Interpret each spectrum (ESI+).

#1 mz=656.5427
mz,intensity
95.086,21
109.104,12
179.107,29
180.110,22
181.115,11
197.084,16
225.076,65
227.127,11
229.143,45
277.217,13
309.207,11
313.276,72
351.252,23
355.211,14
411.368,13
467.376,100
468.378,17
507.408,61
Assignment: Tentative composition C38H74NO7+. Elutes at 1054 s.
Fragment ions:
  m/z 95.086 C7H11+
  m/z 179.107 C11H15O2+
  m/z 197.084 C13H11NO+•
  m/z 225.076 C11H13O5+
  m/z 227.127 C12H19O4+
  m/z 229.143 C12H21O4+
  m/z 277.217 C18H29O2+
  m/z 309.207 C18H29O4+
  m/z 313.276 C19H37O3+
  m/z 351.252 C21H35O4+
  m/z 355.211 C19H31O6+
  m/z 467.376 C28H51O5+

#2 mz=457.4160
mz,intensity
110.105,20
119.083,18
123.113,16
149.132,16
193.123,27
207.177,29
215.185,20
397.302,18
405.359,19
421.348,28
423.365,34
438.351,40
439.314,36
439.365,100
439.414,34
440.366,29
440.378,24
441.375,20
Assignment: Tentative composition C30H53N2O+. Some main peaks are unassigned, so the spectrum may be mixed. Elutes at 1056 s.

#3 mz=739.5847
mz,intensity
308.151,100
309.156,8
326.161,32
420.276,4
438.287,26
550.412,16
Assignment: Candidate ion formulas, none certain: C42H79N2O8+ 0.31. Elutes at 1057 s.

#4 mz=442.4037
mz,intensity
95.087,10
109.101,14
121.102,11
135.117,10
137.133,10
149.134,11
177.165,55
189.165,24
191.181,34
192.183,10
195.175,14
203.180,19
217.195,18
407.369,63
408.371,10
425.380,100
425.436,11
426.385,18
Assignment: Likely formula C30H48O ([M+NH4]+, ion C30H52NO+). A better scan would help confirm this. (p = 0.87). Elutes at 1057 s.
Fragment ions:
  m/z 95.087 C7H11+
  m/z 109.101 C8H13+
  m/z 137.133 C10H17+
  m/z 177.165 C13H21+
  m/z 189.165 C14H21+
  m/z 191.181 C14H23+
  m/z 195.175 C13H23O+
  m/z 203.180 C15H23+
  m/z 217.195 C16H25+
  m/z 407.369 C30H47+
  m/z 425.380 C30H49O+

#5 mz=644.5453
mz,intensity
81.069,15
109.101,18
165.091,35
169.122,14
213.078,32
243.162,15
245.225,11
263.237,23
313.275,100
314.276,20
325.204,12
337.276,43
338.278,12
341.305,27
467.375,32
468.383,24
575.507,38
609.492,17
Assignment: Tentative composition C37H74NO7+. Elutes at 1060 s.
Fragment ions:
  m/z 109.101 C8H13+
  m/z 165.091 C10H13O2+
  m/z 169.122 C10H17O2+
  m/z 213.078 C10H13O5+
  m/z 243.162 C16H21NO+•
  m/z 263.237 C18H31O+
  m/z 313.275 C19H37O3+
  m/z 325.204 C18H29O5+
  m/z 337.276 C21H37O3+
  m/z 341.305 C21H41O3+

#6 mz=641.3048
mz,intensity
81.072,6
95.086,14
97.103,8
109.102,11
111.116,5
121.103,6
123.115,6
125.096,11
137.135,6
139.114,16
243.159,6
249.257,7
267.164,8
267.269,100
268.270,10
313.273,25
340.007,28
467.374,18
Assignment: Fragments with one fitting formula: 109.102 C8H13+, 95.086 C7H11+. Elutes at 1060 s.

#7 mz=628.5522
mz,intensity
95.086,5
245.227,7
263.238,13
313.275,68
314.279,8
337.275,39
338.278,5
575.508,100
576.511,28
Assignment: Tentative composition C37H74NO6+. Elutes at 1061 s.
Fragment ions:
  m/z 95.086 C7H11+
  m/z 245.227 C18H29+
  m/z 263.238 C18H31O+
  m/z 313.275 C19H37O3+
  m/z 337.275 C21H37O3+
  m/z 575.508 C37H67O4+

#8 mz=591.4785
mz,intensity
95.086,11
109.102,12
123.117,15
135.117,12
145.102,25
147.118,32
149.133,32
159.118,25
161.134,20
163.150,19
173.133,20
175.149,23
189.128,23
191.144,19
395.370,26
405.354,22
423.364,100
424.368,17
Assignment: Tentative composition C40H63O3+. (p = 0.57). Elutes at 1065 s.
Fragment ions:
  m/z 95.086 C7H11+
  m/z 109.102 C8H13+
  m/z 145.102 C11H13+
  m/z 173.133 C13H17+
  m/z 189.128 C13H17O+
  m/z 191.144 C13H19O+
  m/z 395.370 C29H47+
  m/z 405.354 C30H45+
  m/z 423.364 C30H47O+

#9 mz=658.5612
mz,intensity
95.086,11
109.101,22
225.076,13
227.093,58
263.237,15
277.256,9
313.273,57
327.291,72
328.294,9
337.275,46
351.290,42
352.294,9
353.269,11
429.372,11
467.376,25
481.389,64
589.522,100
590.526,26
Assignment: Ion formula C38H76NO7+; adduct and structure open. (p = 0.91). Elutes at 1067 s.
Fragment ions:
  m/z 95.086 C7H11+
  m/z 109.101 C8H13+
  m/z 225.076 C11H13O5+
  m/z 227.093 C11H15O5+
  m/z 263.237 C18H31O+
  m/z 327.291 C20H39O3+
  m/z 337.275 C21H37O3+
  m/z 351.290 C22H39O3+
  m/z 353.269 C21H37O4+

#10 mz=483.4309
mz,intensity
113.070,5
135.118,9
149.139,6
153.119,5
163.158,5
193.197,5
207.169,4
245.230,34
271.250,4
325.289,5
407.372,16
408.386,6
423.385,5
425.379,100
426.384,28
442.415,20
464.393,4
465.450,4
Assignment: Tentative composition C32H55N2O+. A better scan would help confirm this. (p = 0.73). Elutes at 1074 s.
Fragment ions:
  m/z 113.070 C5H9N2O+
  m/z 193.197 C14H25+
  m/z 325.289 C24H37+
  m/z 425.379 C30H49O+

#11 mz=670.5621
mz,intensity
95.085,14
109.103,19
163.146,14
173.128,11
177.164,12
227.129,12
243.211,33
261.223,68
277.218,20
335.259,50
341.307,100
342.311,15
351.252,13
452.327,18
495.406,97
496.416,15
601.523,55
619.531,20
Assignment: Tentative composition C39H76NO7+. Elutes at 1074 s.
Fragment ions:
  m/z 177.164 C13H21+
  m/z 227.129 C12H19O4+
  m/z 243.211 C18H27+
  m/z 261.223 C18H29O+
  m/z 277.218 C18H29O2+
  m/z 335.259 C21H35O3+
  m/z 341.307 C21H41O3+
  m/z 351.252 C21H35O4+
  m/z 495.406 C30H55O5+

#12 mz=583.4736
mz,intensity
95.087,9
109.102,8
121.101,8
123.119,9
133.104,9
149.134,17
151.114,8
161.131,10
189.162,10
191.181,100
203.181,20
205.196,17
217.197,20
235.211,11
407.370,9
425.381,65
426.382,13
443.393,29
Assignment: Tentative composition C38H63O4+. Likely class: Prenol lipids. (p = 0.88). Elutes at 1078 s.
Fragment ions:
  m/z 95.087 C7H11+
  m/z 109.102 C8H13+
  m/z 191.181 C14H23+
  m/z 203.181 C15H23+
  m/z 205.196 C15H25+
  m/z 407.370 C30H47+
  m/z 425.381 C30H49O+
  m/z 443.393 C30H51O2+

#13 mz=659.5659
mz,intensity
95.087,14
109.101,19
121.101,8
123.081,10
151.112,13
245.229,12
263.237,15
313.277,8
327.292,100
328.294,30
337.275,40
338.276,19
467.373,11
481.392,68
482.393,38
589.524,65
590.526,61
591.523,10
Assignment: Tentative composition C38H76NO7+. The selected precursor is its M+1 isotope peak. Elutes at 1079 s.

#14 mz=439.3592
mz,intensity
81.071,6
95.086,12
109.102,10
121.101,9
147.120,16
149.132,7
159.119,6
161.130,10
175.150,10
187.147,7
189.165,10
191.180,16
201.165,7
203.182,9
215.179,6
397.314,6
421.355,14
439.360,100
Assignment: Ion formula C30H47O2+; adduct and structure open. A better scan would help confirm this. Elutes at 1080 s.

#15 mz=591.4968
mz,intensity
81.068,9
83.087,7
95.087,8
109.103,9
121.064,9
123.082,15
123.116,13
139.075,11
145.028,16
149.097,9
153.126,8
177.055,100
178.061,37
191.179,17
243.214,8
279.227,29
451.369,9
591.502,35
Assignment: Tentative composition C35H68NaO5+. The call may need more than this one scan. Elutes at 1081 s.

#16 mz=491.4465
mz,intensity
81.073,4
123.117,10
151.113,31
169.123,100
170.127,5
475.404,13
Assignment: Tentative composition C32H59O3+. (p = 0.56). Elutes at 1085 s.
Fragment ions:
  m/z 151.113 C10H15O+
  m/z 169.123 C10H17O2+

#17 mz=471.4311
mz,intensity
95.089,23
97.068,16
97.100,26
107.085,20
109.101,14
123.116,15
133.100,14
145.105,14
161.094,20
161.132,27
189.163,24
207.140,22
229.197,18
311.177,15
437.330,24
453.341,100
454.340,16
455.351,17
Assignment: Fragments with one fitting formula: 109.101 C8H13+, 107.085 C8H11+. Elutes at 1093 s.

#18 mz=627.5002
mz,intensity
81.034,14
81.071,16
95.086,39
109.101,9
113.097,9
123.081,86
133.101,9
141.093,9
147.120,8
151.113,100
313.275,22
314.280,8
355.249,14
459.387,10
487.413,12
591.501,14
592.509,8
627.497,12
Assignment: Tentative composition C40H67O5+. (p = 0.80). Elutes at 1094 s.
Fragment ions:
  m/z 81.034 C5H5O+
  m/z 81.071 C6H9+
  m/z 95.086 C7H11+
  m/z 109.101 C8H13+
  m/z 113.097 C7H13O+
  m/z 123.081 C8H11O+
  m/z 151.113 C10H15O+
  m/z 313.275 C19H37O3+
  m/z 355.249 C20H35O5+
  m/z 459.387 C30H51O3+
  m/z 627.497 C40H67O5+ (precursor)

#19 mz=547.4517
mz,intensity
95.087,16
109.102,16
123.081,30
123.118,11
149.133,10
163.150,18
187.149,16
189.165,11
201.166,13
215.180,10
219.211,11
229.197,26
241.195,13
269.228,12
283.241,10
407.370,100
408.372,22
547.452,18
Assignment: Candidate ion formulas, none certain: C38H59O2+ 0.80. Assuming C38H59O2+: fragments: 407.370 C30H47+, 283.241 C21H31+, 269.228 C20H29+, 241.195 C18H25+, 229.197 C17H25+, 219.211 C16H27+, 215.180 C16H23+, 201.166 C15H21+, 189.165 C14H21+, 187.149 C14H19+, 123.081 C8H11O+, 109.102 C8H13+, 95.087 C7H11+. Elutes at 1094 s.

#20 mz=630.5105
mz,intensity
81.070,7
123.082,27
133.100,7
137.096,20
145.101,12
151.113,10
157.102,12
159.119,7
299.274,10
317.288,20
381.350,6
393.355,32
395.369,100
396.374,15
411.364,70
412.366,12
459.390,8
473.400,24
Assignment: Tentative composition C39H68NO5+. (p = 0.72). Elutes at 1096 s.
Fragment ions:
  m/z 81.070 C6H9+
  m/z 123.082 C8H11O+
  m/z 137.096 C9H13O+
  m/z 145.101 C11H13+
  m/z 151.113 C10H15O+
  m/z 157.102 C12H13+
  m/z 299.274 C22H35+
  m/z 393.355 C29H45+
  m/z 395.369 C29H47+
  m/z 411.364 C29H47O+
  m/z 473.400 C31H53O3+

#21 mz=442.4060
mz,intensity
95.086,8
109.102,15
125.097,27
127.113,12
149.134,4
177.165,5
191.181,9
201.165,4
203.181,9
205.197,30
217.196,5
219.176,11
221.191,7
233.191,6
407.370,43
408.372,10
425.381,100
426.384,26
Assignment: Tentative composition C30H52NO+. A better scan would help confirm this. (p = 0.81). Elutes at 1096 s.
Fragment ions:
  m/z 95.086 C7H11+
  m/z 109.102 C8H13+
  m/z 125.097 C8H13O+
  m/z 127.113 C8H15O+
  m/z 177.165 C13H21+
  m/z 191.181 C14H23+
  m/z 201.165 C15H21+
  m/z 203.181 C15H23+
  m/z 205.197 C15H25+
  m/z 217.196 C16H25+
  m/z 219.176 C15H23O+
  m/z 221.191 C15H25O+
  m/z 233.191 C16H25O+
  m/z 407.370 C30H47+
  m/z 425.381 C30H49O+

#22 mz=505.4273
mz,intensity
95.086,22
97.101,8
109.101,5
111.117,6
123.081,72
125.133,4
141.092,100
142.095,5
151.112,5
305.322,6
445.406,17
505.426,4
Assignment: Tentative composition C32H57O4+. (p = 0.72). Elutes at 1097 s.
Fragment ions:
  m/z 95.086 C7H11+
  m/z 97.101 C7H13+
  m/z 109.101 C8H13+
  m/z 111.117 C8H15+
  m/z 123.081 C8H11O+
  m/z 125.133 C9H17+
  m/z 141.092 C8H13O2+
  m/z 151.112 C10H15O+
  m/z 305.322 C22H41+
  m/z 445.406 C30H53O2+
  m/z 505.426 C32H57O4+ (precursor)

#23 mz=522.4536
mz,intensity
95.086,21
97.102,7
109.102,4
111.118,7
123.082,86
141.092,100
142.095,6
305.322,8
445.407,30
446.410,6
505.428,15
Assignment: Likely formula C32H56O4 ([M+NH4]+, ion C32H60NO4+). A better scan would help confirm this. (p = 0.74). Elutes at 1097 s.
Fragment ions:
  m/z 95.086 C7H11+
  m/z 97.102 C7H13+
  m/z 109.102 C8H13+
  m/z 111.118 C8H15+
  m/z 123.082 C8H11O+
  m/z 141.092 C8H13O2+
  m/z 305.322 C22H41+
  m/z 445.407 C30H53O2+
  m/z 505.428 C32H57O4+

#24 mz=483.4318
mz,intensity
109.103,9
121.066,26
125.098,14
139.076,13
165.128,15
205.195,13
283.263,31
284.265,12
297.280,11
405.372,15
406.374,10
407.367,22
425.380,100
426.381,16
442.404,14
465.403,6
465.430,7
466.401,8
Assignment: Tentative composition C32H55N2O+. (p = 0.54). Elutes at 1098 s.
Fragment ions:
  m/z 109.103 C8H13+
  m/z 121.066 C8H9O+
  m/z 125.098 C8H13O+
  m/z 165.128 C11H17O+
  m/z 205.195 C15H25+
  m/z 407.367 C30H47+
  m/z 425.380 C30H49O+
  m/z 442.404 C30H52NO+

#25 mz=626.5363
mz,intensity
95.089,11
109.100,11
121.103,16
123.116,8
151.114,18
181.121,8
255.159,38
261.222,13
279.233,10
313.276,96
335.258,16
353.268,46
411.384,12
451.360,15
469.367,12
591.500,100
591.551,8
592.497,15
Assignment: Mass differences fit H2O + NH3 to 591.500. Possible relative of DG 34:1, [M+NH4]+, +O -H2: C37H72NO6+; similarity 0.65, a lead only. Elutes at 1099 s.

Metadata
Source given for the study: eudicotyledons
Acquired on: Maxis II q-TOF
Preparation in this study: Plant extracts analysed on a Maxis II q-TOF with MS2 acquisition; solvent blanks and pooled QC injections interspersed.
Project: Various plant parts
Repository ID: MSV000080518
